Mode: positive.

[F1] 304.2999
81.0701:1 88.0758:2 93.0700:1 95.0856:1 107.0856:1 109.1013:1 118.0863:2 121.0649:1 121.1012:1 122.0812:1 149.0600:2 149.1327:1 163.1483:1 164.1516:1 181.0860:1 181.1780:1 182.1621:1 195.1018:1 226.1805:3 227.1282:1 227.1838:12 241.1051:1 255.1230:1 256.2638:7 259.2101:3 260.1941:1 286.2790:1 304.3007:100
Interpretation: Ion formula probably C21H38N+. A better scan would help confirm this. Retention 9.2 min.

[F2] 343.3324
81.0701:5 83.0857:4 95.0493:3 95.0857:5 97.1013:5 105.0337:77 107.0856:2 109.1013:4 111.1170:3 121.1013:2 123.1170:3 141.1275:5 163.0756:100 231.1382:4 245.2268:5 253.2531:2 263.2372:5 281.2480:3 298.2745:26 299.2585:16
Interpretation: Formula candidates: C20H43N2O2+ (score 0.41, explains 79%). Mass differences fit C2H7N to 298.2745. Small ions: 81.0701 C6H9+. Retention 10.5 min.

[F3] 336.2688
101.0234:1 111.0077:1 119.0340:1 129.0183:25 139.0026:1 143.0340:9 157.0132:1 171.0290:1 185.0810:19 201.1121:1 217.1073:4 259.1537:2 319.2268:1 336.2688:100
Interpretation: Small ions: 129.0183 C5H5O4+. Retention 9.9 min.

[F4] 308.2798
83.0858:2 85.1013:23[C6H13+] 89.0598:100 107.0704:6[C4H11O3+] 133.0860:28 151.0967:82[C6H15O4+] 229.2164:3 291.2533:22[C16H35O4+ (loss of NH3)]
Interpretation: Tentatively 2-[2-(2-decoxyethoxy)ethoxy]ethanol, CCCCCCCCCCOCCOCCOCCO or a related isomer (C16H34O4, [M+NH4]+). Retention 10.4 min.
Ranked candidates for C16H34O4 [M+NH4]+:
- 2-[2-(2-decoxyethoxy)ethoxy]ethanol, CCCCCCCCCCOCCOCCOCCO, p=0.56
- 2-[2-[2-(8-methylnonoxy)ethoxy]ethoxy]ethanol, CC(C)CCCCCCCOCCOCCOCCO, p=0.11
- something else, p=0.33

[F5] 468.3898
81.0702:2 83.0858:2 85.1014:17[C6H13+] 87.0441:3 89.0599:100 95.0857:2 97.1013:4 107.0855:2 111.1170:3 117.0912:4 133.0861:48 177.1124:16 195.1222:2 239.1487:2 257.1752:6[C14H25O4+] 257.2477:8[C16H33O2+] 283.1754:13[C12H27O7+] 301.2744:3 433.2194:2 451.3638:20[C24H51O7+ (loss of NH3)] 468.3968:2
Interpretation: C24H54NO7+; most likely C24H50O7 as [M+NH4]+. No structure assigned. Likely class: Organooxygen compounds. Retention 9.3 min.
Ranked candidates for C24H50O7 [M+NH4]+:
- Hexaethylene glycol monododecyl ether, CCCCCCCCCCCCOCCOCCOCCOCCOCCOCCO, p=0.38
- CCCCCCCCCCC(C)OCCOCCOCCOCCOCCOCCO (in silico), p=0.05
- something else, p=0.57

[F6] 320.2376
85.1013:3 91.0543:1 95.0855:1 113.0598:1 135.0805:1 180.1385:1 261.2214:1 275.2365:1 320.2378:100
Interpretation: Small ions: 113.0598 C6H9O2+, 95.0855 C7H11+, 91.0543 C7H7+, 85.1013 C6H13+. Often a marker: 91.0543 (benzyl or tropylium); isomers are possible. Retention 9.5 min.

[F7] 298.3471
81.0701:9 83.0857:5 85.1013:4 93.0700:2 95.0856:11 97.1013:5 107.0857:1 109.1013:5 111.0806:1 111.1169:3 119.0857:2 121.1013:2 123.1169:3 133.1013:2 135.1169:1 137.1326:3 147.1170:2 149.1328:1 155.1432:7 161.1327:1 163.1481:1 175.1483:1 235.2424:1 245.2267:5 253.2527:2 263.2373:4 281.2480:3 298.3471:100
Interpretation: Ion formula probably C20H44N+. Retention 10.6 min.

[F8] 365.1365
81.0702:4[C6H9+] 83.0858:2[C6H11+] 93.0698:2[C7H9+] 95.0493:2[C6H7O+] 95.0857:4[C7H11+] 97.1014:2[C7H13+] 105.0699:2[C8H9+] 107.0858:3[C8H11+] 109.1013:3[C8H13+] 117.0549:4[C5H9O3+] 119.0857:3[C9H11+] 121.1015:3[C9H13+] 123.1168:2[C9H15+] 131.0856:1[C10H11+] 133.1012:3[C10H13+] 135.1169:2[C10H15+] 143.1069:6[C8H15O2+] 144.1101:4 145.1009:2[C11H13+] 147.1170:2[C11H15+] 159.1168:2[C12H15+] 171.1170:1[C13H15+] 212.9736:4 243.0994:5[C13H16NaO3+] 319.2099:2 320.2134:13 347.2429:6 365.1369:100[precursor]
Interpretation: C20H22NaO5+; most likely C20H22O5 as [M+Na]+. No structure assigned. Retention 10.5 min.

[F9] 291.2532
83.0858:7[C6H11+] 85.1014:24[C6H13+] 89.0599:100 97.1013:5[C7H13+] 107.0704:5[C4H11O3+] 133.0860:17 149.0422:5 151.0581:2 151.0967:34[C6H15O4+] 161.0421:8 163.0578:5 165.0735:3 175.0578:15 177.0734:6 189.0734:19 191.0892:5 203.0891:21 205.1048:3 217.1049:22 231.1204:12 241.1955:3 245.1361:3 246.1974:2 273.1653:2 274.1752:4
Interpretation: Tentatively 2-[2-(2-decoxyethoxy)ethoxy]ethanol, CCCCCCCCCCOCCOCCOCCO or a related isomer (C16H34O4, [M+H]+). Retention 10.4 min.
Ranked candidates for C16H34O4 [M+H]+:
- 2-[2-(2-decoxyethoxy)ethoxy]ethanol, CCCCCCCCCCOCCOCCOCCO, p=0.54
- 2-[2-[2-(8-methylnonoxy)ethoxy]ethoxy]ethanol, CC(C)CCCCCCCOCCOCCOCCO, p=0.07
- 2-[2-[2-(3-methylnonoxy)ethoxy]ethoxy]ethanol, CCCCCCC(C)CCOCCOCCOCCO, p=0.03
- 2-[2-[2-(7-methylnonoxy)ethoxy]ethoxy]ethanol, CCC(C)CCCCCCOCCOCCOCCO, p=0.03
- something else, p=0.33

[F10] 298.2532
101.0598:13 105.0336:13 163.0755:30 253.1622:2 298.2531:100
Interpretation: Ion formula probably C21H32N+. May be an in-source fragment. Retention 9.6 min.

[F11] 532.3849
87.0442:11[C4H7O2+] 89.0599:100 91.0543:3 93.0701:6[C7H9+] 107.0857:3 119.0857:3 121.0650:45[C8H9O+] 133.0861:73 135.0807:4[C9H11O+] 147.0806:15[C10H11O+] 149.0964:5[C10H13O+] 163.1118:4 165.0912:33[C10H13O2+] 167.1071:4 177.1126:21 177.1275:3 191.1068:5[C12H15O2+] 209.1173:16[C12H17O3+] 221.1385:3 233.1904:33[C16H25O+ from *CCOc1ccc(C(C)(C)CC(C)(C)C)cc1] 259.2072:3 277.2167:45[C18H29O2+ from *CCOCCOc1ccc(C(C)(C)CC(C)(C)C)cc1] 315.1801:4 321.2430:13 359.2083:4 403.2333:36[C20H35O8+ from *c1ccc(OCCOCCOCCOCCOCCOCCOCCO)cc1] 515.3587:39[C28H51O8+ (loss of NH3)] 532.3798:6[precursor]
Interpretation: Likely CC(C)(C)CC(C)(C)c1ccc(OCCOCCOCCOCCOCCOCCOCCO)cc1 (C28H50O8, [M+NH4]+). Retention 10.5 min.
Ranked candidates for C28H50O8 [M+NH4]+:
- CC(C)(C)CC(C)(C)c1ccc(OCCOCCOCCOCCOCCOCCOCCO)cc1, p=0.74
- something else, p=0.26

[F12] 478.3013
79.0545:5[C6H7+] 81.0702:4 83.0858:8[C6H11+] 93.0700:5[C7H9+] 97.1013:37[C7H13+] 107.0856:18[C8H11+] 109.1013:3 111.0805:3 125.0963:68[C8H13O+] 135.0806:16[C9H11O+] 143.1071:3 153.0913:15[C9H13O2+] 157.1226:6[C9H17O2+] 171.1018:13[C9H15O3+] 185.1173:5[C10H17O3+] 189.1124:23[C9H17O4+] 203.1279:47[C10H19O4+] 227.1281:45[C12H19O4+] 245.1379:2 259.1544:100[C13H23O5+] 397.2251:2 429.2505:4 443.2645:79[C23H39O8+ (loss of H2O + NH3)]
Interpretation: Ion formula probably C23H44NO9+. Retention 10.1 min.

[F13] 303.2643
81.0701:3 83.0857:2 95.0856:2 107.0856:2 121.1012:2 163.1482:9[C12H19+] 173.1327:4 180.1748:10 181.1588:5 198.1853:2 208.1696:5[C13H22NO+ (loss of C3H13NO2)] 226.1803:100[C13H24NO2+ (loss of C3H11NO)] 258.2066:18[C14H28NO3+ (loss of C2H7N)] 259.1906:12
Interpretation: Ion formula probably C16H35N2O3+. Retention 9.2 min.

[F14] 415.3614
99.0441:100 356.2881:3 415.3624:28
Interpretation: Probably CAR 17:0, C24H48NO4, as [M]+. The selected precursor is its M+1 isotope peak. Retention 10.3 min.

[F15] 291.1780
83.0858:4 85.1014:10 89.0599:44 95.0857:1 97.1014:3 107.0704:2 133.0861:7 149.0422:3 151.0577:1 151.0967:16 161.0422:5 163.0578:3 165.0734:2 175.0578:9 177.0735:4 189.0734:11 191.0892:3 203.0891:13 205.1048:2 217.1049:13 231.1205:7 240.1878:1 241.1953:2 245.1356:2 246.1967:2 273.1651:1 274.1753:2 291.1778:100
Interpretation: Ion formula probably C18H27OS+. A better scan would help confirm this. Retention 10.4 min.

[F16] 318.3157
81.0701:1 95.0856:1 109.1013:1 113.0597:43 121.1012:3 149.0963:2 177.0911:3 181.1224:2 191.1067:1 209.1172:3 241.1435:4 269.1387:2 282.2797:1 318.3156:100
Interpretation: Small ions: 121.1012 C9H13+, 113.0597 C6H9O2+. Retention 9.5 min.

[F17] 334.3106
81.0701:5[C6H9+] 85.1013:100[C6H13+] 86.0965:23[C5H12N+] 93.0700:5[C7H9+] 95.0854:5[C7H11+] 101.0598:26 111.0442:17 121.1013:8[C9H13+] 127.1483:6[C9H19+] 129.0547:27 135.0806:16[C9H11O+] 135.1168:6[C10H15+] 139.1119:20[C9H15O+] 147.0632:8 153.1251:10 161.0781:5 171.1350:13 177.1241:5 185.1498:7 191.1390:4 208.1646:20 261.2128:15 271.1600:4 299.1530:4 316.2866:8 317.1621:10
Interpretation: Ion formula probably C22H40NO+. Retention 9.5 min.

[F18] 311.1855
111.0441:4[C6H7O2+] 153.0548:8[C8H9O3+] 181.0497:4[C9H9O4+] 181.1224:3 191.1068:5[C12H15O2+] 209.1174:100[C12H17O3+] 237.1124:81[C13H17O4+ (loss of C4H10O)] 255.1230:16[C13H19O5+ (loss of C4H8)] 293.1752:8[C17H25O4+ (loss of H2O)]
Interpretation: C17H27O5+; most likely C17H26O5 as [M+H]+. No structure assigned. Retention 9.4 min.

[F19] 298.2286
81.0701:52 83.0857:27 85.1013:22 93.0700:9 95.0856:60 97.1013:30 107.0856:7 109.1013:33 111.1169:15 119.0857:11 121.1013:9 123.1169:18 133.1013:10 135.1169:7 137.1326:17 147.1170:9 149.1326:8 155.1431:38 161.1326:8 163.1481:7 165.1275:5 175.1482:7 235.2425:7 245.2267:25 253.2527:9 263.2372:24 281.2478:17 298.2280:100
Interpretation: Small ions: 163.1481 C12H19+, 161.1326 C12H17+, 149.1326 C11H17+, 147.1170 C11H15+, 137.1326 C10H17+, 135.1169 C10H15+, 133.1013 C10H13+, 123.1169 C9H15+, 121.1013 C9H13+, 119.0857 C9H11+, 111.1169 C8H15+, 109.1013 C8H13+, 107.0856 C8H11+, 97.1013 C7H13+, 95.0856 C7H11+, 93.0700 C7H9+, 85.1013 C6H13+, 83.0857 C6H11+, 81.0701 C6H9+. Retention 10.6 min.

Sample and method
Source given for the study: environmental samples
Acquired on: Q Exactive
Study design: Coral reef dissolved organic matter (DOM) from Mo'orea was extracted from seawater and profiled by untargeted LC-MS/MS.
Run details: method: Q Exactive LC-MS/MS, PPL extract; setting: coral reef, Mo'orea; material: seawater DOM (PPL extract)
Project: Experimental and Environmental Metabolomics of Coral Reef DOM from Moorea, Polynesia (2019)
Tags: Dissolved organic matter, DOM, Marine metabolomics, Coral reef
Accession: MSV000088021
